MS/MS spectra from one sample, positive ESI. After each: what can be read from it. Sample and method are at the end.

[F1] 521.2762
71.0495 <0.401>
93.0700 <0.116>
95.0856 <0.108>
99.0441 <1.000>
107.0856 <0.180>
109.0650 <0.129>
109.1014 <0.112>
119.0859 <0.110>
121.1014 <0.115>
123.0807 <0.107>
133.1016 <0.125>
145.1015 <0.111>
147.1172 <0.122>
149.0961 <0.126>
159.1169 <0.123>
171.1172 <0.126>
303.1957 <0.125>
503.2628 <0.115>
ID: Best ion formula, uncertain: C28H41O9+. This ion alone may not settle the call. Confidence 0.54. Elutes at 3.6 min.
Peak assignments: 303.1957 = C19H27O3+; 171.1172 = C13H15+; 159.1169 = C12H15+; 149.0961 = C10H13O+; 147.1172 = C11H15+; 145.1015 = C11H13+; 133.1016 = C10H13+; 123.0807 = C8H11O+; 119.0859 = C9H11+; 109.1014 = C8H13+; 109.0650 = C7H9O+; 107.0856 = C8H11+; 99.0441 = C5H7O2+; 95.0856 = C7H11+; 93.0700 = C7H9+; 71.0495 = C4H7O+

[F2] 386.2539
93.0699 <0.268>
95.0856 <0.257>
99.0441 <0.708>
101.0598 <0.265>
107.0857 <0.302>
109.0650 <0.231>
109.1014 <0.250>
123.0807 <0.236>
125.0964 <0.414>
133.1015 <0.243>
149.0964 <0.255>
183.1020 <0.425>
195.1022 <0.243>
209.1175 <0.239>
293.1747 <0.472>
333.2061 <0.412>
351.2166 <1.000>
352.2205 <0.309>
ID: Best ion formula, uncertain: C20H36NO6+. Confidence 0.85. Elutes at 3.7 min.
Peak assignments: 351.2166 = C20H31O5+ loss of H2O + NH3; 333.2061 = C20H29O4+ loss of 2 H2O + NH3; 293.1747 = C17H25O4+ loss of C3H11NO2; 209.1175 = C12H17O3+ loss of C8H19NO3; 195.1022 = C11H15O3+ loss of C9H21NO3; 183.1020 = C10H15O3+; 149.0964 = C10H13O+; 133.1015 = C10H13+; 125.0964 = C8H13O+; 123.0807 = C8H11O+; 109.1014 = C8H13+; 109.0650 = C7H9O+; 107.0857 = C8H11+; 101.0598 = C5H9O2+; 99.0441 = C5H7O2+; 95.0856 = C7H11+; 93.0699 = C7H9+

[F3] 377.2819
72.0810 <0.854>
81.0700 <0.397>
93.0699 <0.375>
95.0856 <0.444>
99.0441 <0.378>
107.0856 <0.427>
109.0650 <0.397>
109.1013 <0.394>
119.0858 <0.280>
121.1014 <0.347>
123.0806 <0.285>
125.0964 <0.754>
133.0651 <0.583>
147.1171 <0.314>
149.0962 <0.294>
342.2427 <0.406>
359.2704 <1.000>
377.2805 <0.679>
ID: Small ions: 149.0962 C10H13O+, 147.1171 C11H15+, 125.0964 C8H13O+, 123.0806 C8H11O+, 119.0858 C9H11+, 109.1013 C8H13+, 109.0650 C7H9O+, 107.0856 C8H11+, 99.0441 C5H7O2+, 95.0856 C7H11+, 93.0699 C7H9+, 81.0700 C6H9+, 72.0810 C4H10N+. Elutes at 3.8 min.

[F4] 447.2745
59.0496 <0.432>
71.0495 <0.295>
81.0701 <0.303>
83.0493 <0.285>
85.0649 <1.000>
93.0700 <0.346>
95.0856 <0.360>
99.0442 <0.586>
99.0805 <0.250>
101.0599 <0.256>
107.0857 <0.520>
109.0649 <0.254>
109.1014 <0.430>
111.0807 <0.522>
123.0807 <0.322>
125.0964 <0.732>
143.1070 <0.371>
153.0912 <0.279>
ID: Best ion formula, uncertain: C26H39O6+. Confidence 0.64. Elutes at 3.8 min.
Peak assignments: 153.0912 = C9H13O2+; 143.1070 = C8H15O2+; 125.0964 = C8H13O+; 123.0807 = C8H11O+; 111.0807 = C7H11O+; 109.1014 = C8H13+; 109.0649 = C7H9O+; 107.0857 = C8H11+; 101.0599 = C5H9O2+; 99.0805 = C6H11O+; 99.0442 = C5H7O2+; 95.0856 = C7H11+; 93.0700 = C7H9+; 85.0649 = C5H9O+; 83.0493 = C5H7O+; 81.0701 = C6H9+; 71.0495 = C4H7O+; 59.0496 = C3H7O+

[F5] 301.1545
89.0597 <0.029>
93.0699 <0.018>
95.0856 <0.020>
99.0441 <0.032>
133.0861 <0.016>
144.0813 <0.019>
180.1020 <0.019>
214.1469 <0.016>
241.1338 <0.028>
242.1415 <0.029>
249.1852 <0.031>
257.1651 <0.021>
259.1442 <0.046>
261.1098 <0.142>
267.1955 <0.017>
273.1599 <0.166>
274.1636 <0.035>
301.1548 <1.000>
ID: Best ion formula, uncertain: C17H21N2O3+. This spectrum alone may not be enough to confirm it. Confidence 0.57. Elutes at 3.9 min.
Peak assignments: 301.1548 = precursor; 273.1599 = C16H21N2O2+ loss of CO; 259.1442 = C15H19N2O2+ loss of C2H2O; 257.1651 = C16H21N2O+ loss of CO2; 242.1415 = C15H18N2O+•; 241.1338 = C15H17N2O+ loss of C2H4O2; 180.1020 = C10H14NO2+ loss of C7H7NO; 144.0813 = C10H10N+ loss of C7H11NO3; 99.0441 = C5H7O2+; 95.0856 = C7H11+; 93.0699 = C7H9+

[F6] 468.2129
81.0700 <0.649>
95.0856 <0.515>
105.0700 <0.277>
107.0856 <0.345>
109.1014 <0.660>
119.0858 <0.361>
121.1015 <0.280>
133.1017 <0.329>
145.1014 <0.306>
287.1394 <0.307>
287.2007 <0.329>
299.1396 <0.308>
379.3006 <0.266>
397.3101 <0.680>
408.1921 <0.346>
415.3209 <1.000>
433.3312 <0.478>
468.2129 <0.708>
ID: Likely formula C25H29N3O6 ([M+H]+, ion C25H30N3O6+). A better scan would help confirm this. Confidence 0.92. Elutes at 3.9 min.
Peak assignments: 468.2129 = precursor; 408.1921 = C23H26N3O4+ loss of C2H4O2; 299.1396 = C17H19N2O3+ loss of C8H11NO3; 287.2007 = C19H27O2+ loss of C6H3N3O4; 287.1394 = C16H19N2O3+ loss of C9H11NO3; 145.1014 = C11H13+; 133.1017 = C10H13+; 119.0858 = C9H11+; 109.1014 = C8H13+; 107.0856 = C8H11+; 105.0700 = C8H9+; 95.0856 = C7H11+; 81.0700 = C6H9+

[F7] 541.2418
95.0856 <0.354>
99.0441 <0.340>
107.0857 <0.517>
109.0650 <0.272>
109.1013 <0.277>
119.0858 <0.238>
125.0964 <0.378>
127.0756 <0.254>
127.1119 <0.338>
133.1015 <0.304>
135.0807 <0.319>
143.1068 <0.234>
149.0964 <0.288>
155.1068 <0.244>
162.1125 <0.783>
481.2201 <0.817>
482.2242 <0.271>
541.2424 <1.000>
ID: Losses from the precursor: C2H4O2 to 481.2201. Small ions: 162.1125 C7H16NO3+, 155.1068 C9H15O2+, 149.0964 C10H13O+, 143.1068 C8H15O2+, 135.0807 C9H11O+, 133.1015 C10H13+, 127.1119 C8H15O+, 127.0756 C7H11O2+, 125.0964 C8H13O+, 119.0858 C9H11+, 109.1013 C8H13+, 109.0650 C7H9O+, 107.0857 C8H11+, 99.0441 C5H7O2+, 95.0856 C7H11+. Elutes at 4.0 min.

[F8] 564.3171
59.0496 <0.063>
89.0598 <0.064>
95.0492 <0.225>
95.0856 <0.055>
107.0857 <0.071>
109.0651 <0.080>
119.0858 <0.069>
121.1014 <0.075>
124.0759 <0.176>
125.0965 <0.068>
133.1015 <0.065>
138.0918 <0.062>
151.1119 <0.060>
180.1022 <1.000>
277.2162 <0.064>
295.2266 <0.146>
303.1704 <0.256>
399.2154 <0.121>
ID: Small ions: 151.1119 C10H15O+, 138.0918 C8H12NO+, 133.1015 C10H13+, 125.0965 C8H13O+, 124.0759 C7H10NO+, 119.0858 C9H11+, 109.0651 C7H9O+, 107.0857 C8H11+, 95.0856 C7H11+, 95.0492 C6H7O+, 89.0598 C4H9O2+, 59.0496 C3H7O+. Elutes at 4.0 min.

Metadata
Source: Homo sapiens
Acquired on: Q Exactive
Study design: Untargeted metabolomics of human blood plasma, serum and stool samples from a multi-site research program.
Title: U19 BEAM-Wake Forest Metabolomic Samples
